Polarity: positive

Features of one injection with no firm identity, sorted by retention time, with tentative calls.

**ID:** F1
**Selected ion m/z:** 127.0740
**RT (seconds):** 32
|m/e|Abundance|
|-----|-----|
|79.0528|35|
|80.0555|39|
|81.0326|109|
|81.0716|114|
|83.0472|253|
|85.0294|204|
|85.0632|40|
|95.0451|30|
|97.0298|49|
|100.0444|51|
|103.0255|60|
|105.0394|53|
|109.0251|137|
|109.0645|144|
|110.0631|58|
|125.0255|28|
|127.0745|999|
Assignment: Mass differences fit C2H2O to 85.0632, C2H6O to 81.0326. Fragments with one fitting formula: 109.0645 C7H9O+.

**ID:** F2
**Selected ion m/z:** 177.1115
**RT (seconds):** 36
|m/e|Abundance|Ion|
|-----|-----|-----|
|97.0642|376|C6H9O+ loss of C2H8O3|
|99.0433|50|C5H7O2+ loss of C3H10O2|
|123.0812|71||
|141.0903|999|C8H13O2+ loss of 2 H2O|
|159.0747|49||
|159.0986|107||
|167.0471|36||
Assignment: C8H17O4+; most likely C8H16O4 as [M+H]+. No structure assigned. This scan alone may not settle the call. (p = 0.80)

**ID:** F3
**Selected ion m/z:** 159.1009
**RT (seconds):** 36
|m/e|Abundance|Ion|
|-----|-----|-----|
|81.0635|49||
|95.0869|66||
|96.0643|82||
|97.0643|167|C6H9O+ loss of C2H6O2|
|113.0092|73||
|113.0617|273||
|114.0635|57||
|117.9385|61||
|128.9531|127||
|129.0555|59||
|137.0547|49||
|140.0295|49||
|141.0079|49||
|141.0520|469||
|141.0905|999|C8H13O2+ loss of H2O|
|142.0604|66||
|143.0613|54||
|159.1038|172||
Assignment: C8H15O3+; most likely C8H14O3 as [M+H]+. No structure assigned. This scan alone may not settle the call. (p = 0.90)

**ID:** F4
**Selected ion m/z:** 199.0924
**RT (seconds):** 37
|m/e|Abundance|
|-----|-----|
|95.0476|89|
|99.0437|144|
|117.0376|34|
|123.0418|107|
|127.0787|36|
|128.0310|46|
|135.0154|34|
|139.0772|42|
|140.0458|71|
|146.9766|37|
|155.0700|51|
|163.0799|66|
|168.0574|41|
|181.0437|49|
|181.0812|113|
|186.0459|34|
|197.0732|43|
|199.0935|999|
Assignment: Mass differences fit H2O to 181.0812.

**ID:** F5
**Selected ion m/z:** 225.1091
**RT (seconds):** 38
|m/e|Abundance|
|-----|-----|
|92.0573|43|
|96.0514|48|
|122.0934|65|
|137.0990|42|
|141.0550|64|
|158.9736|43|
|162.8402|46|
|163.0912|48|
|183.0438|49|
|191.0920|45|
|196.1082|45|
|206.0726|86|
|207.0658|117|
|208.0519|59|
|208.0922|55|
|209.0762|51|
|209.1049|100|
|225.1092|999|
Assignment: Not annotated.

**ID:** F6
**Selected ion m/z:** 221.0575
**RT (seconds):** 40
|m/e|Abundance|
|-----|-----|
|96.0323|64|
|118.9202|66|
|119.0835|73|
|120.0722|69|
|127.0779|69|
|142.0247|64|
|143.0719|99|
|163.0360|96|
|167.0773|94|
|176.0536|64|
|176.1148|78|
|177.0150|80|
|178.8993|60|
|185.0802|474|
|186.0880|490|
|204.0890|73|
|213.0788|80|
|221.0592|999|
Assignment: Ion formula C10H10ClN4+; adduct and structure open. This scan alone may not settle the call.

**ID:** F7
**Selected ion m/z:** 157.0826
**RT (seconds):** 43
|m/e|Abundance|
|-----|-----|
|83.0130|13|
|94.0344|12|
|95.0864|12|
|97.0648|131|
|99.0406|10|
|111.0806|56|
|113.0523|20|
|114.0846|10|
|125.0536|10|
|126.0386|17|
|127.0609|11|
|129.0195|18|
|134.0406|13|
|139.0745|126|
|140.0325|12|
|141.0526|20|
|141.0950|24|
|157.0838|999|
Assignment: Unknown.

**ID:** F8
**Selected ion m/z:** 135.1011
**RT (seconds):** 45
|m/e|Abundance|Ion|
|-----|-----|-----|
|88.0154|71||
|89.0594|999|C4H9O2+ loss of C2H6O|
|90.0625|122||
|105.0474|75||
|109.0691|45||
|114.9628|73||
|117.0872|103||
|125.0378|85||
|131.0684|75||
|135.1041|205||
Assignment: [M+H]+ of C6H14O3; best candidate, uncertain: 2-(2-Ethoxyethoxy)ethanol, CCOCCOCCO. This scan alone may not settle the call. (p = 0.58).
Chance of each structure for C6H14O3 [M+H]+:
- 2-(2-Ethoxyethoxy)ethanol, CCOCCOCCO: 0.58
- other: 0.42

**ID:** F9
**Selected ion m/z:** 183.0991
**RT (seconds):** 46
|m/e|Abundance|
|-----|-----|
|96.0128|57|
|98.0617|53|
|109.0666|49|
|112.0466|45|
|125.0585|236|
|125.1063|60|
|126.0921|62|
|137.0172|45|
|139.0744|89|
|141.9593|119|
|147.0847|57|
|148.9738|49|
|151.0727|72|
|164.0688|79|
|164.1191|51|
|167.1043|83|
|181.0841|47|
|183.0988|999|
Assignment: Reads as inorganic or metal-containing ion. This scan alone may not settle the call. (p = 0.67)

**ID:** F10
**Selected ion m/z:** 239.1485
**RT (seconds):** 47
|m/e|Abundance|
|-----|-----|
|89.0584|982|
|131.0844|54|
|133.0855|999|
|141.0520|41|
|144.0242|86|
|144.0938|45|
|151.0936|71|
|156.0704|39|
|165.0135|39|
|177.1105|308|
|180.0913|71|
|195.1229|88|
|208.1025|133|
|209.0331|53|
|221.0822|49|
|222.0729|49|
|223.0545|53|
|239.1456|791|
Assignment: Fragments with one fitting formula: 133.0855 C6H13O3+.

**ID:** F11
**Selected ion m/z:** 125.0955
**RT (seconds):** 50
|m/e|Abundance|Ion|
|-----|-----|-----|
|79.0558|30||
|81.0631|34||
|83.0486|198|C5H7O+ loss of C3H6|
|83.0846|40|C6H11+ loss of C2H2O|
|84.9620|26||
|91.0547|22|C7H7+ loss of CH6O|
|97.0625|101||
|97.1010|86|C7H13+ loss of CO|
|98.0585|29||
|107.0858|353|C8H11+ loss of H2O|
|108.0446|27||
|108.0868|24||
|113.0575|25||
|119.0570|32||
|125.0948|999|C8H13O+ precursor|
Assignment: C8H13O+; most likely C8H12O as [M+H]+. No structure assigned. This scan alone may not settle the call. (p = 0.75)

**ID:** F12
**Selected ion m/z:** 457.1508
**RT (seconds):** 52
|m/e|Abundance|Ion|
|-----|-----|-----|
|154.0879|81||
|162.0571|79||
|199.0613|165||
|214.0847|72||
|217.0730|68||
|257.1047|79||
|263.0883|101||
|279.0248|134||
|281.0392|81||
|292.1330|77||
|295.1087|112||
|297.0374|999|C16H9O6+|
|297.0951|97|C14H17O7+|
|297.1327|81||
|298.0393|180||
|298.1818|72||
|315.0479|248|C16H11O7+|
|441.2072|75||
Assignment: Tentative composition C24H25O9+. This scan alone may not settle the call. (p = 0.68)

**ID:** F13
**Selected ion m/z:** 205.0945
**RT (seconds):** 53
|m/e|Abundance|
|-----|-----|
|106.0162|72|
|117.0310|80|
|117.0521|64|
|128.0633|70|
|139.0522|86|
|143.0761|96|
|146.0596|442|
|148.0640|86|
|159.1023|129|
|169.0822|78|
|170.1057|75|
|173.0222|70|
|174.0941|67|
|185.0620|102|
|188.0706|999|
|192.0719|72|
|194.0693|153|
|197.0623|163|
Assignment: No confident match or formula.

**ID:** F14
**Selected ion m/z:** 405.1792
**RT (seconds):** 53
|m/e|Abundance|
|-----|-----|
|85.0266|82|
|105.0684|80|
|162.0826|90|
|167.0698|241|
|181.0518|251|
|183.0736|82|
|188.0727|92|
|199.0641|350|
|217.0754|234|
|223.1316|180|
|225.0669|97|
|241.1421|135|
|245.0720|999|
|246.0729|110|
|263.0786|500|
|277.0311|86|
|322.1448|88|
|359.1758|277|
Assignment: Tentative composition C24H25N2O4+. This scan alone may not settle the call.

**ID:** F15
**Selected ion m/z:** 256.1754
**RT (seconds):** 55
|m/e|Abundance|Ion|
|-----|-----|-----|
|89.0592|245|C4H9O2+|
|133.0879|248||
|151.0926|46||
|157.0862|31||
|177.1079|64||
|181.0871|37||
|195.1248|50||
|221.1161|54||
|239.1062|50||
|239.1483|999|C10H23O6+ loss of NH3|
|240.1500|131||
Assignment: Ion formula C10H26NO6+; adduct and structure open. This scan alone may not settle the call. (p = 0.97)

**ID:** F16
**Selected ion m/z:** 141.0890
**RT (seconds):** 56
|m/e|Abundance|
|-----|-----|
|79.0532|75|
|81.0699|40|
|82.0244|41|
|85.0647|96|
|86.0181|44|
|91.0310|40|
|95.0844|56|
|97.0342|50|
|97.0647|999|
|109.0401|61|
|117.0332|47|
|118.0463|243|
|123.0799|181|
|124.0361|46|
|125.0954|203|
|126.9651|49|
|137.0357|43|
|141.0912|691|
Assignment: Fragments with one fitting formula: 125.0954 C8H13O+, 123.0799 C8H11O+, 97.0647 C6H9O+, 95.0844 C7H11+, 85.0647 C5H9O+, 79.0532 C6H7+.

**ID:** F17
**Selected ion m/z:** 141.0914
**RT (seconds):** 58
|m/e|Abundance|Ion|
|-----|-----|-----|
|79.0148|48||
|85.0628|109||
|91.0300|70||
|95.0685|65||
|95.0849|57|C7H11+ loss of CH2O2|
|97.0641|999|C6H9O+ loss of C2H4O|
|97.9896|48||
|99.0806|66|C6H11O+ loss of C2H2O|
|100.0426|50||
|113.0566|49||
|113.0935|118||
|118.0436|215||
|123.0796|104|C8H11O+ loss of H2O|
|124.0361|82||
|125.0925|76||
|126.0425|49||
|127.0518|106||
|141.0906|962|C8H13O2+ precursor|
Assignment: Ion formula C8H13O2+; adduct and structure open. This scan alone may not settle the call. (p = 0.97)

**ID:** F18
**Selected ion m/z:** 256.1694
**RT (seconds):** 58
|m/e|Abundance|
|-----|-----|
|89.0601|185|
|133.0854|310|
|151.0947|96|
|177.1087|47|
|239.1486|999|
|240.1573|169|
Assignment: Tentative composition C17H22NO+. The call may need more than this one scan. Some main peaks are unassigned, so the spectrum may be mixed.

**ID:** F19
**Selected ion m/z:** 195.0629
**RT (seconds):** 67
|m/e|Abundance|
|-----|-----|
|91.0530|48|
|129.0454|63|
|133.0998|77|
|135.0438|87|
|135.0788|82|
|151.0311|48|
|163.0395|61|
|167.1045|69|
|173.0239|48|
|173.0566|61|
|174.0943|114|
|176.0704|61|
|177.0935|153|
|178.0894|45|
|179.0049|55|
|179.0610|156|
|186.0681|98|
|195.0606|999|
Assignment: Tentative composition C8H12NaO4+. This scan alone may not settle the call.

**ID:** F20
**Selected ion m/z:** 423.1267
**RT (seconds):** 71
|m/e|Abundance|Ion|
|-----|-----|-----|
|123.0440|225|C7H7O2+|
|130.0269|84||
|139.0417|390||
|147.0437|100|C9H7O2+|
|157.0506|97||
|165.0547|279|C9H9O3+|
|199.0627|97||
|205.0822|95||
|207.0671|149||
|223.0596|179|C11H11O5+|
|223.0969|284||
|225.1094|612||
|239.0874|97||
|263.1194|103||
|265.1376|122||
|266.0743|89||
|291.0845|999|C15H15O6+|
|400.3519|89||
Assignment: Tentatively Oc1ccc(C2Oc3cc(OC4OCC(O)C(O)C4O)cc(O)c3CC2O)cc1O or a related isomer (C20H22O10, [M+H]+). This scan alone may not settle the call. (p = 0.54).
Chance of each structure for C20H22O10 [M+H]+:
- Oc1ccc(C2Oc3cc(OC4OCC(O)C(O)C4O)cc(O)c3CC2O)cc1O: 0.19
- OCC1OC(Oc2cc(O)c3c(c2)OC(c2ccc(O)c(O)c2)C(O)C3)C(O)C1O: 0.08
- OCC1OC(OC2Cc3c(O)cc(O)cc3OC2c2ccc(O)c(O)c2)C(O)C1O: 0.05
- Oc1cc(O)c2c(c1)OC(c1ccc(O)c(O)c1)C(OC1OCC(O)C(O)C1O)C2: 0.03
- other: 0.65

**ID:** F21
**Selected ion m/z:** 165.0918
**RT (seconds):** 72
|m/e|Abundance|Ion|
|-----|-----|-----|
|77.0384|92|C6H5+ loss of C4H8O2|
|95.0847|63|C7H11+ loss of C3H2O2|
|102.9680|80||
|109.1023|100||
|121.0711|86||
|121.1020|63||
|123.0429|63|C7H7O2+ loss of C3H6|
|123.0790|999|C8H11O+ loss of C2H2O|
|147.0739|55||
|148.1108|198||
|149.1005|66||
|165.0908|307|C10H13O2+ precursor|
Assignment: C10H13O2+; most likely C10H12O2 as [M+H]+. No structure assigned. This scan alone may not settle the call. (p = 0.71)

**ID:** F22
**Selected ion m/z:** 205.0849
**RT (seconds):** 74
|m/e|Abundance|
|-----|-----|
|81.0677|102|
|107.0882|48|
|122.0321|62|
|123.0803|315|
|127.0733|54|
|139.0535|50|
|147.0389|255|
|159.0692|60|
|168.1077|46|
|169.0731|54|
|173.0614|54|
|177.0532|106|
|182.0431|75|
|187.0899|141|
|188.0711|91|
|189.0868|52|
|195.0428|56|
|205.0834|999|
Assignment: Mass differences fit C2H4 to 177.0532. Fragments with one fitting formula: 123.0803 C8H11O+.

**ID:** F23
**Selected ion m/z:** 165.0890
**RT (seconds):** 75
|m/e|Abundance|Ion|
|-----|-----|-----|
|79.0543|80|C6H7+ loss of C2H7NaO2|
|84.9577|190||
|95.0467|57|C4H8NaO+ loss of C4H6O|
|95.0862|83||
|99.0035|87||
|109.0624|63|C5H10NaO+ loss of C3H4O|
|113.0049|93||
|121.0660|63||
|123.0804|999|C8H11O+ loss of H3NaO|
|136.0465|93||
|142.0467|110||
|144.0321|80||
|147.0817|143||
|165.0903|216||
Assignment: Tentative composition C8H14NaO2+. This scan alone may not settle the call. (p = 0.70)

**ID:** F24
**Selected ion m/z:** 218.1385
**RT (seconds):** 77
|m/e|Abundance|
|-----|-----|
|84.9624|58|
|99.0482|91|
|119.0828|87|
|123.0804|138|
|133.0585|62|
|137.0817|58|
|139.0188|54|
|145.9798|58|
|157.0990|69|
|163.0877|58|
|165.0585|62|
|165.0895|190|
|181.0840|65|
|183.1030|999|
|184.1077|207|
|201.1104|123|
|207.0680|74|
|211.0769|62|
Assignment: Ion formula C10H20NO4+; adduct and structure open.

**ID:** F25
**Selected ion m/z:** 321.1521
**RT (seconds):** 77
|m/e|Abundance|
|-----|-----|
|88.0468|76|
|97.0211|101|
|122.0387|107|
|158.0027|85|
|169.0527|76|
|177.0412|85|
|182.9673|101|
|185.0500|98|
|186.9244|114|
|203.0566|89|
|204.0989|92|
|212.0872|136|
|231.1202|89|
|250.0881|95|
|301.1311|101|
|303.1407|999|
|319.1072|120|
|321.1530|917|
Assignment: Mass differences fit H2O to 303.1407.
